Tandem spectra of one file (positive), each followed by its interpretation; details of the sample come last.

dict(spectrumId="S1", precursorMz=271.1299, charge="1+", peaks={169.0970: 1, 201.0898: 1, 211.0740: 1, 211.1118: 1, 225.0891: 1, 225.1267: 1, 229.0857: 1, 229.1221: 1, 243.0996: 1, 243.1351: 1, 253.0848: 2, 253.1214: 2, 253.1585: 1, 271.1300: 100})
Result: The ion is C15H20NaO3+. This ion alone may not settle the call. RT = 414 s

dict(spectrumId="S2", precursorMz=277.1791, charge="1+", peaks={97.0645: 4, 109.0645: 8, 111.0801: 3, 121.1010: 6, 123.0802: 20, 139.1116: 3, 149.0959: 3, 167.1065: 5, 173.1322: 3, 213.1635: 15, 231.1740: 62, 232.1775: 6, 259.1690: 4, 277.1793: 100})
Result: [M+H]+ of C17H24O3; best candidate, uncertain: 13-Keto-8(14)-Podocarpen-18-oic acid, CC1(C(=O)O)CCCC2(C)C3CCC(=O)C=C3CCC12. RT = 416 s.
Annotated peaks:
  277.1793 C17H25O3+ precursor
  259.1690 C17H23O2+ loss of H2O
  231.1740 C16H23O+ loss of CH2O2
  213.1635 C16H21+ loss of CH2O2 + H2O
  173.1322 C13H17+
  167.1065 C10H15O2+
  149.0959 C10H13O+
  139.1116 C9H15O+
  123.0802 C8H11O+
  121.1010 C9H13+
  111.0801 C7H11O+
  109.0645 C7H9O+
  97.0645 C6H9O+
Candidates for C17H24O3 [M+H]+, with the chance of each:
  0.60 13-Keto-8(14)-Podocarpen-18-oic acid, CC1(C(=O)O)CCCC2(C)C3CCC(=O)C=C3CCC12
  0.04 CC1(C(=O)O)CCC2C(CCC3=CC(=O)CCC32C)C1
  0.03 CC(C)=C1CC(C)(C(=O)O)C23CCCC12CC(=O)CC3
  0.33 something else

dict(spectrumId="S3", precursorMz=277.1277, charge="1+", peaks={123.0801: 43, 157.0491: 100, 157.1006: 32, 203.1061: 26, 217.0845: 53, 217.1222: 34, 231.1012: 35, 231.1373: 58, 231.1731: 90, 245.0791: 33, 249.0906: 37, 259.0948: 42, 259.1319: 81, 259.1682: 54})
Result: Best ion formula, uncertain: C12H21O7+. This scan alone may not settle the call. RT = 362 s

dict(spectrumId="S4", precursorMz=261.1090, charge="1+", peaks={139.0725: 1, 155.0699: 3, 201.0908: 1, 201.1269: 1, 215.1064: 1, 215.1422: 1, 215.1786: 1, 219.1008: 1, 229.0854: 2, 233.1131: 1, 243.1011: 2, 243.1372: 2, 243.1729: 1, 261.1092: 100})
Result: Best ion formula, uncertain: C13H18NaO4+. This scan alone may not settle the call. RT = 399 s

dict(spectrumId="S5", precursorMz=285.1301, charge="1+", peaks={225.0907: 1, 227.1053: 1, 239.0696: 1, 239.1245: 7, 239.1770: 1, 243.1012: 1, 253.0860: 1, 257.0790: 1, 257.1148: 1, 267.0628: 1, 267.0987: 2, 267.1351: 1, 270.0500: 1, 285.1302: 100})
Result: Best ion formula, uncertain: C12H22NaO6+. RT = 370 s.
Annotated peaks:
  285.1302 C12H22NaO6+ precursor
  239.1245 C11H20NaO4+ loss of CH2O2

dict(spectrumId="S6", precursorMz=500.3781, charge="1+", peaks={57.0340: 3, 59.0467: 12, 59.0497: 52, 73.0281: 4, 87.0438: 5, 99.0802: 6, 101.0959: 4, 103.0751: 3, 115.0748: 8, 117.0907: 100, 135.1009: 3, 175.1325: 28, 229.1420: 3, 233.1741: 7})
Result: Likely PPG (8), CC(O)COC(C)COC(C)COC(C)COC(C)COC(C)COC(C)COC(C)CO (C24H50O9, [M+NH4]+). Likely class: Organooxygen compounds. RT = 426 s.
Annotated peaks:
  233.1741 C12H25O4+
  175.1325 C9H19O3+
  117.0907 C6H13O2+
  115.0748 C6H11O2+
  99.0802 C6H11O+
  87.0438 C4H7O2+
  73.0281 C3H5O2+
  59.0497 C3H7O+
Candidates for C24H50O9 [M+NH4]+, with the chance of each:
  0.84 PPG (8), CC(O)COC(C)COC(C)COC(C)COC(C)COC(C)COC(C)COC(C)CO
  0.16 something else

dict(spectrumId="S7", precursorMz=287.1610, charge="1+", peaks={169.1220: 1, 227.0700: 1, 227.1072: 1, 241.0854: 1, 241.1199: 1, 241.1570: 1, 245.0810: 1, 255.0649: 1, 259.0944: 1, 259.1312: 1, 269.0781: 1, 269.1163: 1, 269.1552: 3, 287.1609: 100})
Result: Mass differences fit C2H6O to 241.1199. Low-mass fragments fit 169.1220 C10H17O2+. RT = 373 s

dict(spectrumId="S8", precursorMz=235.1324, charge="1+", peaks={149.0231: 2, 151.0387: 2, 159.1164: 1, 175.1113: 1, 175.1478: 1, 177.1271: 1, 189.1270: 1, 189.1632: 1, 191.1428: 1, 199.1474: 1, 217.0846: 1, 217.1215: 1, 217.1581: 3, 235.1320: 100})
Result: The ion is C14H19O3+. RT = 419 s.
Annotated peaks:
  235.1320 C14H19O3+ precursor
  217.1215 C14H17O2+ loss of H2O
  191.1428 C13H19O+ loss of CO2
  189.1270 C13H17O+ loss of CH2O2
  177.1271 C12H17O+ loss of C2H2O2
  175.1113 C12H15O+ loss of C2H4O2
  159.1164 C12H15+ loss of C2H4O3
  151.0387 C8H7O3+ loss of C6H12
  149.0231 C8H5O3+ loss of C6H14

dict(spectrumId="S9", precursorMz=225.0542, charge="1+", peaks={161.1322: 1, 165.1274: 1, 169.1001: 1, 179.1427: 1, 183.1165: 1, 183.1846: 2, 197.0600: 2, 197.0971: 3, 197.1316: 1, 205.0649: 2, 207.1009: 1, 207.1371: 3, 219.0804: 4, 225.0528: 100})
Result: Mass differences fit CO to 197.0600. RT = 411 s

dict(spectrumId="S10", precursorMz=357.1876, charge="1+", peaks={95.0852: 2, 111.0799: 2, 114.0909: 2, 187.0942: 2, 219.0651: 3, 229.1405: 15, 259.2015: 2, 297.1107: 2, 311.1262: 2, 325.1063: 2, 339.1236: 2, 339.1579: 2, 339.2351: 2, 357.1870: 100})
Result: Best ion formula, uncertain: C16H30NaO7+. RT = 402 s.
Annotated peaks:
  357.1870 C16H30NaO7+ precursor
  229.1405 C10H22NaO4+
  187.0942 C7H16NaO4+
  111.0799 C7H11O+
  95.0852 C7H11+

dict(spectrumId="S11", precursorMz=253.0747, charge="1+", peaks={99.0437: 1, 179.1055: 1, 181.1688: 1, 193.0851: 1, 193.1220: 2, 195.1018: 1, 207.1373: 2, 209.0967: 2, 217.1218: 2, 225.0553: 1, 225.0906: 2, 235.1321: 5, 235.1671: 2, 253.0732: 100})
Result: Low-mass fragments fit 99.0437 C5H7O2+. RT = 352 s

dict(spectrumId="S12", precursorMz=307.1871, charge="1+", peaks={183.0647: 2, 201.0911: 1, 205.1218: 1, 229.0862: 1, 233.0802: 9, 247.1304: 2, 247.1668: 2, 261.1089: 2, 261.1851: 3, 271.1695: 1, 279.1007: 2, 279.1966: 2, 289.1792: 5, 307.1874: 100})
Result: Best ion formula, uncertain: C16H28NaO4+. This ion alone may not settle the call. RT = 435 s

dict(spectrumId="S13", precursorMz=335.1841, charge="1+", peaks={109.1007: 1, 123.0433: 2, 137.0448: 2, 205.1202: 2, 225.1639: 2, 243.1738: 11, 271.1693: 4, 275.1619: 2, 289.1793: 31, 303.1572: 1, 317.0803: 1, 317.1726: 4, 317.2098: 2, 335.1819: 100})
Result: Mass differences fit H2O to 317.1726, CH2O2 to 289.1793. Formula candidates: C19H27O5+ (56% of fragment height). Top candidate: [M+H]+ of C19H26O5. If C19H27O5+: fragment formulas: 303.1572 C18H23O4+, 289.1793 C18H25O3+, 271.1693 C18H23O2+, 243.1738 C17H23O+, 225.1639 C17H21+, 137.0448 C4H9O5+, 123.0433 C7H7O2+. RT = 405 s

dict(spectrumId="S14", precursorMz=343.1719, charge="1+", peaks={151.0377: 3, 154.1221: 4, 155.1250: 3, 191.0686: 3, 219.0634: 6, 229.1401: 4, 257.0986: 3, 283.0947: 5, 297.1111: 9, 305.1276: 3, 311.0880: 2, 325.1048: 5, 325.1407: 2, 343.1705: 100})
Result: Best ion formula, uncertain: C15H28NaO7+. This ion alone may not settle the call. RT = 377 s

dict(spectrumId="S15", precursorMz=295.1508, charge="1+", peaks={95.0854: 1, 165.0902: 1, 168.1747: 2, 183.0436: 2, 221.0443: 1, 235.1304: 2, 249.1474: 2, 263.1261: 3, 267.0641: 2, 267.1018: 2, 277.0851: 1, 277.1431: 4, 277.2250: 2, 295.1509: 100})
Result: Best ion formula, uncertain: C14H24NaO5+. This scan alone may not settle the call. RT = 353 s

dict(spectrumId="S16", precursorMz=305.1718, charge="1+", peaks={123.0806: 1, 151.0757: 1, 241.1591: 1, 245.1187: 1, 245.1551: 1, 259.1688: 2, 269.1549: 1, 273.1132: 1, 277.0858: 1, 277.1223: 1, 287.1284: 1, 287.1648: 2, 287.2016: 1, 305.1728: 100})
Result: The ion is C16H26NaO4+. This ion alone may not settle the call. RT = 431 s

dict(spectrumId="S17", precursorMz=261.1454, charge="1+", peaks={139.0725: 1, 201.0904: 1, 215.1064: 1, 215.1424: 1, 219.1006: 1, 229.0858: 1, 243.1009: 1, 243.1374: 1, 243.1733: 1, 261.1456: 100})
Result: Best ion formula, uncertain: C14H22NaO3+. RT = 396 s

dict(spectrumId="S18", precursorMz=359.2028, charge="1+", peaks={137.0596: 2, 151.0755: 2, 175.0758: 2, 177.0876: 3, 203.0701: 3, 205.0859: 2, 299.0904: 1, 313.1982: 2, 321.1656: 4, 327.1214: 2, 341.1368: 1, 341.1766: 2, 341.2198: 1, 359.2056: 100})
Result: Mass differences fit CH2O2 to 313.1982. Low-mass fragments fit 137.0596 C8H9O2+. RT = 380 s

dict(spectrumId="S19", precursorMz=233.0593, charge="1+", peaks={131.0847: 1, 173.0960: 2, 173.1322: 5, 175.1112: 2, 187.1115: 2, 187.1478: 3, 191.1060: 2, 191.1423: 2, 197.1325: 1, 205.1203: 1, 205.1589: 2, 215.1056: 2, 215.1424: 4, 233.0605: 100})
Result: Unassigned. RT = 428 s

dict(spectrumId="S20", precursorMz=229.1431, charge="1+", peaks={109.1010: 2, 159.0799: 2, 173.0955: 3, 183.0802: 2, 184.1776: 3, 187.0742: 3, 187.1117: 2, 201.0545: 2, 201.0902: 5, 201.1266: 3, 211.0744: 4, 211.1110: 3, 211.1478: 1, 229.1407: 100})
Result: Low-mass fragments fit 109.1010 C8H13+. RT = 360 s

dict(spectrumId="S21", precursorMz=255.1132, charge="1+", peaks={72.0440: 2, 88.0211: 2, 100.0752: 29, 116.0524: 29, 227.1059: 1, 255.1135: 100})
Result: [M+Na]+ of C10H20N2O2S; best candidate, uncertain: diethylcarbamothioyl N,N-diethylcarbamate, CCN(CC)C(=O)OC(=S)N(CC)CC. RT = 386 s.
Annotated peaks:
  255.1135 C10H20N2NaO2S+ precursor
  116.0524 C5H10NS+
  100.0752 C5H10NO+
  88.0211 C3H6NS+
  72.0440 C3H6NO+

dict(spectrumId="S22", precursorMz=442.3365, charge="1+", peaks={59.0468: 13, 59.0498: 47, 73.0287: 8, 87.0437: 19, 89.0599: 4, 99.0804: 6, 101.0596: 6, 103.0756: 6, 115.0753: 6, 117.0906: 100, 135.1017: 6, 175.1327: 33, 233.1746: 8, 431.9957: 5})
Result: [M+NH4]+ of C21H44O8; probably PPG (7), CC(O)COC(C)COC(C)COC(C)COC(C)COC(C)COC(C)CO or a near isomer. Likely class: Organooxygen compounds. RT = 386 s.
Annotated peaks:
  233.1746 C12H25O4+
  175.1327 C9H19O3+
  135.1017 C6H15O3+
  117.0906 C6H13O2+
  115.0753 C6H11O2+
  103.0756 C5H11O2+
  101.0596 C5H9O2+
  99.0804 C6H11O+
  89.0599 C4H9O2+
  87.0437 C4H7O2+
  73.0287 C3H5O2+
  59.0498 C3H7O+
Candidates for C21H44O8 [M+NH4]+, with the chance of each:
  0.49 PPG (7), CC(O)COC(C)COC(C)COC(C)COC(C)COC(C)COC(C)CO
  0.06 CC(O)COCC(C)OCC(C)OCC(C)OCC(C)OCC(C)OCC(C)O
  0.45 something else

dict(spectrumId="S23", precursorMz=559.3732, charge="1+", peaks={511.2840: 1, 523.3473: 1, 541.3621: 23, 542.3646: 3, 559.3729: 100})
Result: Best ion formula, uncertain: C32H51N2O6+. RT = 408 s.
Annotated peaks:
  559.3729 C32H51N2O6+ precursor
  541.3621 C32H49N2O5+ loss of H2O
Candidates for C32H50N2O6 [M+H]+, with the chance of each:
  0.12 CC1CC(C)CC(C)C(O)C(C#N)=CC=CCC(C2CCCC2C(=O)N2CCOCC2)OC(=O)CC(O)C(C)C1
  0.04 CC1(C)CC(C(CC(=O)O)NC(=O)CON=C2C=C3CCC4C(CCC5(C)C4CCC5(C)O)C3(C)CC2)CCO1
  0.84 something else

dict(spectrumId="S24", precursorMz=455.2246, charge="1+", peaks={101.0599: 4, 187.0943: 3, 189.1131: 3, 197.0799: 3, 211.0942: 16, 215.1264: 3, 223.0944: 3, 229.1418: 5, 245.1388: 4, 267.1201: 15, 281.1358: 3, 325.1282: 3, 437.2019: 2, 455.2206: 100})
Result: Low-mass fragments fit 101.0599 C5H9O2+. RT = 410 s

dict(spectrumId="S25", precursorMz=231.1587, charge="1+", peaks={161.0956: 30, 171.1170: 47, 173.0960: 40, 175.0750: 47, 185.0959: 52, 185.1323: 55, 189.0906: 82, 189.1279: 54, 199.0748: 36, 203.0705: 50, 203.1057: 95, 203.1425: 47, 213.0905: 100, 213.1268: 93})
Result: Not annotated. RT = 409 s

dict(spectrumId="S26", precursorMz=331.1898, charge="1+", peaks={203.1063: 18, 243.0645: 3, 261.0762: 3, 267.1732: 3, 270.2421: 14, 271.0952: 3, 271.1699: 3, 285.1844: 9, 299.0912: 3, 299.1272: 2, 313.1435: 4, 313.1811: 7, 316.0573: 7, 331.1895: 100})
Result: Ion C20H27O4+, likely [M+H]+ of C20H26O4; structure open. RT = 424 s

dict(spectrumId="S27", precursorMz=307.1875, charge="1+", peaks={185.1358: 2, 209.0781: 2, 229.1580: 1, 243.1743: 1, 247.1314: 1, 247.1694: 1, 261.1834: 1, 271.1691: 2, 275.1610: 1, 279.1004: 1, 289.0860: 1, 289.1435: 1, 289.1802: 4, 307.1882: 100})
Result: Best ion formula, uncertain: C16H28NaO4+. This scan alone may not settle the call. RT = 410 s

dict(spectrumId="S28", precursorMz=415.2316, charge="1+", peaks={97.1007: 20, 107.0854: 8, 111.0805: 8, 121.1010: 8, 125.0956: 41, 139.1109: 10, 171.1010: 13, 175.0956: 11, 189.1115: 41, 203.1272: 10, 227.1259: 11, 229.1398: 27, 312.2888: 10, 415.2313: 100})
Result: Ion C21H35O8+, likely [M+H]+ of C21H34O8; structure open. RT = 417 s.
Annotated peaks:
  415.2313 C21H35O8+ precursor
  203.1272 C10H19O4+
  189.1115 C9H17O4+
  175.0956 C8H15O4+
  171.1010 C9H15O3+
  139.1109 C9H15O+
  125.0956 C8H13O+
  121.1010 C9H13+
  111.0805 C7H11O+
  107.0854 C8H11+
  97.1007 C7H13+

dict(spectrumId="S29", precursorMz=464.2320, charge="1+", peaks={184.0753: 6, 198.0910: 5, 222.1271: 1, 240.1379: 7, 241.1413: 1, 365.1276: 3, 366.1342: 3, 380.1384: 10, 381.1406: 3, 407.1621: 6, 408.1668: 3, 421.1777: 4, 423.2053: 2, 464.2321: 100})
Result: Formula candidates: C30H30N3O2+ (75% of fragment height). Top candidate: [M+H]+ of C30H29N3O2. If C30H30N3O2+: assigned ions: 423.2053 C28H27N2O2+, 380.1384 C24H18N3O2+, 365.1276 C24H17N2O2+, 240.1379 C16H18NO+, 222.1271 C16H16N+, 198.0910 C13H12NO+, 184.0753 C12H10NO+. RT = 434 s

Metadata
Source given for the study: environmental samples
Instrument: LTQ Orbitrap Elite
Sample: material: sea spray aerosol on filter
Dataset: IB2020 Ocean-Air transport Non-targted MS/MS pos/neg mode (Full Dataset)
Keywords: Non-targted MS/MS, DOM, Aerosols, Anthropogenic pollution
